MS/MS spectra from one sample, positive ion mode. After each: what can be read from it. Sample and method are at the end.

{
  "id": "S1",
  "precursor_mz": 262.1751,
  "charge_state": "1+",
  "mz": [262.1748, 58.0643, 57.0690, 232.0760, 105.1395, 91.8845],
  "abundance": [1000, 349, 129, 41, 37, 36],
  "ion": ["precursor", "C3H8N+", "C4H9+", "", "", ""]
}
C11H24N3O4+; most likely C11H23N3O4 as [M+H]+. No structure assigned. This scan alone may not settle the call. Estimated probability 0.72. tR 9.0 min.

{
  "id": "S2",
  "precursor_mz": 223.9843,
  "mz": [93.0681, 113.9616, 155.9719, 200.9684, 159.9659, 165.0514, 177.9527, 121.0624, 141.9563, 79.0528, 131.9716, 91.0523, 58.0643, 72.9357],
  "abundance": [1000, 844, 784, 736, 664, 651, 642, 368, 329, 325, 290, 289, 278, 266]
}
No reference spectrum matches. No confident formula. tR 9.0 min.

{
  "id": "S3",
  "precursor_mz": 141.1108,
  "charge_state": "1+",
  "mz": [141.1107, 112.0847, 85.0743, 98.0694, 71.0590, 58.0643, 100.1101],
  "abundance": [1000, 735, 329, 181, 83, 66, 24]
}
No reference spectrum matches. No confident formula. Small ions: 71.0590 C3H7N2+, 58.0643 C3H8N+. tR 9.0 min.

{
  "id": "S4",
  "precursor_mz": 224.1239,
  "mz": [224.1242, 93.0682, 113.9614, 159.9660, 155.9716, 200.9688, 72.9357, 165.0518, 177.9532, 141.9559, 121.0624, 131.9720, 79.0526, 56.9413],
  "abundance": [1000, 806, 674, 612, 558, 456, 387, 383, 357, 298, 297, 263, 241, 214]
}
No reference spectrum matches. No confident formula. tR 9.0 min.

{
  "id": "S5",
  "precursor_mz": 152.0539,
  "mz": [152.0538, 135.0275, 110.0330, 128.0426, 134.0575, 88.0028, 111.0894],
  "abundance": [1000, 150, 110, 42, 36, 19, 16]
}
Best ion formula, uncertain: C4H10NO5+. tR 9.0 min.

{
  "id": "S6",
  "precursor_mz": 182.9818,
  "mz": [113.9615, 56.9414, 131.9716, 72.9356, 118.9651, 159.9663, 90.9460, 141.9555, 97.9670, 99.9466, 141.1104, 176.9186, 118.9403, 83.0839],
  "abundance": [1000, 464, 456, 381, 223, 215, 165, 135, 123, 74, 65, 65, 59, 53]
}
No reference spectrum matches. No confident formula. Losses from the precursor: CH2O2 + H2O to 118.9651. tR 9.0 min.

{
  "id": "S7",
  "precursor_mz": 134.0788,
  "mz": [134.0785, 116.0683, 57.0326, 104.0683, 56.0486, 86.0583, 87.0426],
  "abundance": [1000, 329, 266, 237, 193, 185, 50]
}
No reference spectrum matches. No confident formula. Losses from the precursor: H2O to 116.0683, CH2O to 104.0683. Small ions: 87.0426 C4H7O2+, 57.0326 C3H5O+, 56.0486 C3H6N+. tR 9.0 min.

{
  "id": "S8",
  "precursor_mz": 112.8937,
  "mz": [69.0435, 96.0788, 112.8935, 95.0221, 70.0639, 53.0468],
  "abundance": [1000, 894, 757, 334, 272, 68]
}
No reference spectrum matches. No confident formula. tR 9.1 min.

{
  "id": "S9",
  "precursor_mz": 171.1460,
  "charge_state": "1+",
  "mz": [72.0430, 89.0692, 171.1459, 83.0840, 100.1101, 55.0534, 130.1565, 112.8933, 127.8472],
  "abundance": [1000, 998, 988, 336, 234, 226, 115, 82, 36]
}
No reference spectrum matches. No confident formula. Small ions: 83.0840 C6H11+, 72.0430 C3H6NO+. tR 9.1 min.

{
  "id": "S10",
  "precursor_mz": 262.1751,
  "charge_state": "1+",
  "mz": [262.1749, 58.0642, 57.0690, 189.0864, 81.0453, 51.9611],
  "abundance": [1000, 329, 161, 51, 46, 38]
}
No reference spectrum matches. Formula candidates: C11H24N3O4+ (score 0.10, explains 88%). Small ions: 58.0642 C3H8N+, 57.0690 C4H9+. tR 9.1 min.

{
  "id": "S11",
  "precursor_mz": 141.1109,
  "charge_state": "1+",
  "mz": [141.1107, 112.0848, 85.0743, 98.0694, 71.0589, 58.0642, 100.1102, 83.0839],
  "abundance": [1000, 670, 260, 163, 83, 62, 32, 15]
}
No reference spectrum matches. No confident formula. Small ions: 71.0589 C3H7N2+, 58.0642 C3H8N+. tR 9.1 min.

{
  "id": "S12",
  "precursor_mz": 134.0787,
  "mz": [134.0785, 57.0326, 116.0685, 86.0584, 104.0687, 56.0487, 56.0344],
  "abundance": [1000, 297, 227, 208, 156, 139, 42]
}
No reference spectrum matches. No confident formula. Losses from the precursor: H2O to 116.0685. Small ions: 57.0326 C3H5O+, 56.0487 C3H6N+. tR 9.1 min.

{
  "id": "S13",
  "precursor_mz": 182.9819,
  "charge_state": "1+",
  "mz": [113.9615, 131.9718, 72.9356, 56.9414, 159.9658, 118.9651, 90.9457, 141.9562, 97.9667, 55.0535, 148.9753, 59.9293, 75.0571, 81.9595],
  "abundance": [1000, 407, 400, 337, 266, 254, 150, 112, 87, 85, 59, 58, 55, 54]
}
Likely inorganic or metal-containing ion. This scan alone may not settle the call. Estimated probability 0.75. tR 9.1 min.

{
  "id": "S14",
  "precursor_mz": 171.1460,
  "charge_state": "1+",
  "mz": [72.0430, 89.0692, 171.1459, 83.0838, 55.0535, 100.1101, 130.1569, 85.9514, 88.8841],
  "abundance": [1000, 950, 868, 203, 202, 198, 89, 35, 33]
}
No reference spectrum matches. No confident formula. Small ions: 72.0430 C3H6NO+. tR 9.1 min.

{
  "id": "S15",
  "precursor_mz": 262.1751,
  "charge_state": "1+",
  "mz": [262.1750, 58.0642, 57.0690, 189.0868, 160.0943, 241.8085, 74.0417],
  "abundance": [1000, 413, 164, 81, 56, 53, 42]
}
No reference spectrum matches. No confident formula. Small ions: 58.0642 C3H8N+, 57.0690 C4H9+. tR 9.1 min.

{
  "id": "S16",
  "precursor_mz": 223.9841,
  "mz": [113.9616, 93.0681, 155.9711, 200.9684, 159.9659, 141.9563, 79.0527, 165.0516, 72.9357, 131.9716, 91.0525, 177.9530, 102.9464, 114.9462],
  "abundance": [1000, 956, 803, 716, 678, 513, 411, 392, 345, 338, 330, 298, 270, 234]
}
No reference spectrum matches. No confident formula. Losses from the precursor: CH2O2 + H2O to 159.9659. tR 9.1 min.

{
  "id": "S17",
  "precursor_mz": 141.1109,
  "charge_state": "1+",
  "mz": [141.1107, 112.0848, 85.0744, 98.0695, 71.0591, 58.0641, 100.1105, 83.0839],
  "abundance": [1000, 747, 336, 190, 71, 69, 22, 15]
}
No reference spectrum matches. No confident formula. Small ions: 71.0591 C3H7N2+, 58.0641 C3H8N+. tR 9.1 min.

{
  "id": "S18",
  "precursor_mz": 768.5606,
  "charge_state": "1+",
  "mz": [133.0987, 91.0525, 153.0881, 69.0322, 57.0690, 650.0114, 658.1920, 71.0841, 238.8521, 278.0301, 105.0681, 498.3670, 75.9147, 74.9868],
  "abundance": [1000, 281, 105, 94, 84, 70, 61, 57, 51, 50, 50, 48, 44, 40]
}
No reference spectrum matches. No confident formula. Small ions: 71.0841 C5H11+, 57.0690 C4H9+. tR 9.2 min.

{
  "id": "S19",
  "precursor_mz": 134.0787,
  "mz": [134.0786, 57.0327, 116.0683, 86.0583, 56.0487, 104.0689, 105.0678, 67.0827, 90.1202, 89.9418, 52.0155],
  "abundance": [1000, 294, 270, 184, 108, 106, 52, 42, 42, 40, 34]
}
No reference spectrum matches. No confident formula. Losses from the precursor: H2O to 116.0683. Small ions: 57.0327 C3H5O+, 56.0487 C3H6N+. tR 9.2 min.

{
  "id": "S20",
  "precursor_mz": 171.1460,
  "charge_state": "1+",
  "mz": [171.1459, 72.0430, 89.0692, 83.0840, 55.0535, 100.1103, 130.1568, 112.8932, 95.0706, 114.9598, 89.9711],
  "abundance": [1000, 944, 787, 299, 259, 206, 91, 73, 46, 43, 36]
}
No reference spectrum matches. No confident formula. Small ions: 83.0840 C6H11+, 72.0430 C3H6NO+. tR 9.2 min.

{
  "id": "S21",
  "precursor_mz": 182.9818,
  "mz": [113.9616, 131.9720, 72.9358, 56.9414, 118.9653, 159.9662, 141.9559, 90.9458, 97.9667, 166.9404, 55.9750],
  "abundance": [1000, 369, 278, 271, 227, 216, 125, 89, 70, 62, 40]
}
Likely inorganic or metal-containing ion. This scan alone may not settle the call. Estimated probability 0.75. tR 9.2 min.

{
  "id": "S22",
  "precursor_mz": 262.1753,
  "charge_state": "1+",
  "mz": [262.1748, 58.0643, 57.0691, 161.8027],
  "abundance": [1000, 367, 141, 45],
  "ion": ["precursor", "C3H8N+", "C4H9+", ""]
}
Best ion formula, uncertain: C11H24N3O4+. This scan alone may not settle the call. Estimated probability 0.73. tR 9.2 min.

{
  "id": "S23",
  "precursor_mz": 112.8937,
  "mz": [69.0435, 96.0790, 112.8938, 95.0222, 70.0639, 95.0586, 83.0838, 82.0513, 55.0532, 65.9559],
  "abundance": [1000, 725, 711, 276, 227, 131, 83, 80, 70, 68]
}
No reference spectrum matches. No confident formula. tR 9.2 min.

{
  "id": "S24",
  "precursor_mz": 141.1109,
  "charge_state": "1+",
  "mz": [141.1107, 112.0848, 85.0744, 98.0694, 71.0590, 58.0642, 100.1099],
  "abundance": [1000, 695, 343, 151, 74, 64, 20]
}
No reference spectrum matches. No confident formula. Small ions: 71.0590 C3H7N2+, 58.0642 C3H8N+. tR 9.2 min.

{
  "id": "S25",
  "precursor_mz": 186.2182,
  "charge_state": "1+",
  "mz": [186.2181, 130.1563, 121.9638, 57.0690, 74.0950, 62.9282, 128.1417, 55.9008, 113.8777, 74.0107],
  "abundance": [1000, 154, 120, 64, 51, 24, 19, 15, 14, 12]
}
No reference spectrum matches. No confident formula. Small ions: 128.1417 C8H18N+. tR 9.2 min.

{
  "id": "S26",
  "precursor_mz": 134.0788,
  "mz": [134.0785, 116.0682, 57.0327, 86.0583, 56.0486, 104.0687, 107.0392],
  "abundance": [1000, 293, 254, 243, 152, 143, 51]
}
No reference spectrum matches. No confident formula. Losses from the precursor: H2O to 116.0682, CH2O to 104.0687. Small ions: 57.0327 C3H5O+, 56.0486 C3H6N+. tR 9.2 min.

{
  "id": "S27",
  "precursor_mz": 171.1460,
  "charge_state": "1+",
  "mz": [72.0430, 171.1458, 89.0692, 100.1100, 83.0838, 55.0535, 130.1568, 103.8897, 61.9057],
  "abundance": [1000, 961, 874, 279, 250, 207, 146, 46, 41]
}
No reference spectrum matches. No confident formula. Small ions: 72.0430 C3H6NO+. tR 9.2 min.

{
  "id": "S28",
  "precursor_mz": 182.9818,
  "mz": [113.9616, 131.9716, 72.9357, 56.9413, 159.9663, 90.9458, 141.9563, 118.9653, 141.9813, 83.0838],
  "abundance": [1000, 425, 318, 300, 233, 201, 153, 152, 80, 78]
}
Likely inorganic or metal-containing ion. Estimated probability 0.80. tR 9.3 min.

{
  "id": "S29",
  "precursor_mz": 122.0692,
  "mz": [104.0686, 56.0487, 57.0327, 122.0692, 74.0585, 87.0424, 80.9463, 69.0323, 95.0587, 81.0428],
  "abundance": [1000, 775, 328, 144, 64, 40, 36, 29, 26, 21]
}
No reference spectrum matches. No confident formula. Small ions: 57.0327 C3H5O+, 56.0487 C3H6N+. tR 9.3 min.

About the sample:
Sample origin: Mus musculus
Mass spectrometer: Q Exactive
Strain: C57BL/6J
Method: Q Exactive
Material: feces
Project: Hyperglycemic Gut Antibiotic Resilience
MassIVE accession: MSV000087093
